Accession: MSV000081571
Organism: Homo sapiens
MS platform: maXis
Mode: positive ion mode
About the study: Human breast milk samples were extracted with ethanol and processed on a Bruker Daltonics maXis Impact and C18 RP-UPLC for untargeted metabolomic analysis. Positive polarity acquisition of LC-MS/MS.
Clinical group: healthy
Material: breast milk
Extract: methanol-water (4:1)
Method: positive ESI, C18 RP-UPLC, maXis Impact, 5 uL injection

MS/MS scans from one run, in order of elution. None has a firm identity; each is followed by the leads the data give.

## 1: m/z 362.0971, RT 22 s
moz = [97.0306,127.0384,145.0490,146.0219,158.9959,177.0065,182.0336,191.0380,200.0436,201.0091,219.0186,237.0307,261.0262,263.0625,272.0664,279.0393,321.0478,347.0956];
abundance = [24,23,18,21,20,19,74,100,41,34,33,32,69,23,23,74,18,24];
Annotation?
Precursor loses C6H10O5 to 200.0436, C6H12O6 to 182.0336. Formula: undetermined. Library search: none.

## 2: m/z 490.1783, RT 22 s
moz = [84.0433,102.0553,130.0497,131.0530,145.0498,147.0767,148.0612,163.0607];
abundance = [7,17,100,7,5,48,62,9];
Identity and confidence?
Likely magnesium adduct ion: MgC17H30N4O11+. Estimated probability 0.56.

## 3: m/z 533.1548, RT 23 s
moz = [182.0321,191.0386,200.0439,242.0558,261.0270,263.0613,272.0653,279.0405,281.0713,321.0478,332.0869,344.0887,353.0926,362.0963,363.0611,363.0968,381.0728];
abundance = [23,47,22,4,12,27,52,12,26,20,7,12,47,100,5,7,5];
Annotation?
Precursor loses C6H12O6 to 353.0926. Candidate ion formulas, none certain: C20H29N4O11S+, score 0.14. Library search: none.

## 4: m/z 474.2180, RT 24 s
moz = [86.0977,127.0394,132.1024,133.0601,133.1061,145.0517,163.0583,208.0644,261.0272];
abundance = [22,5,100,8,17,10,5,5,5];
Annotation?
Small ions: 132.1024 C6H14NO2+, 127.0394 C6H7O3+. Formula: undetermined. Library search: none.

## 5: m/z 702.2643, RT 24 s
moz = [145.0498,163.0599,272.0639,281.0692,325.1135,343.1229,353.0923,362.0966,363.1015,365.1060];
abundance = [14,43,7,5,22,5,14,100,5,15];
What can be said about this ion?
Formula: undetermined. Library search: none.

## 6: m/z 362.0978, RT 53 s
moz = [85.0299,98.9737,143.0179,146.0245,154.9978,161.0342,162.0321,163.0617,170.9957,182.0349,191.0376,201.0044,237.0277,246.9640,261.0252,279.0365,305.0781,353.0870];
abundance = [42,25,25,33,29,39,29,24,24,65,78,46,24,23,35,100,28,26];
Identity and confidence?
Precursor loses C6H12O6 to 182.0349. Formula: undetermined. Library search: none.

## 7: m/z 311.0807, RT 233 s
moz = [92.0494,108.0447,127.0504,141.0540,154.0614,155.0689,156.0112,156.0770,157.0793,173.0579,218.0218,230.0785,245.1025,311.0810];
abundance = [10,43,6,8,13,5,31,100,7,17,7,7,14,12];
assignment = ["C6H6N+","C6H6NO+","C5H7N2O2+","C7H9O3+","C6H8N3O2+","","C6H6NO2S+","C6H10N3O2+","","C9H7N3O+•","","","C12H13N4O2+ loss of H2O2S","precursor"]
Identity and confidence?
Likely Sulfadimethoxine, COc1cc(NS(=O)(=O)c2ccc(N)cc2)nc(OC)n1 (C12H14N4O4S, [M+H]+). Likely class: Benzene and substituted derivatives. Estimated probability 0.78.
Structure candidates for C12H14N4O4S [M+H]+, most likely first: Sulfadimethoxine, COc1cc(NS(=O)(=O)c2ccc(N)cc2)nc(OC)n1 0.78; sulphamoprine, COc1cc(OC)nc(NS(=O)(=O)c2ccc(N)cc2)n1 0.09; Sulfadoxine, COc1ncnc(NS(=O)(=O)c2ccc(N)cc2)c1OC 0.05; not listed 0.08

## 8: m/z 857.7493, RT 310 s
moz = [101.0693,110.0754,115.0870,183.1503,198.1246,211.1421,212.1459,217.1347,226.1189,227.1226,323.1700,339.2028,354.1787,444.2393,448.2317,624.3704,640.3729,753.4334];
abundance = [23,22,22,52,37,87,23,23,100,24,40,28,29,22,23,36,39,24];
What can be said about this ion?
Small ions: 115.0870 C5H11N2O+. Formula: undetermined. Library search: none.
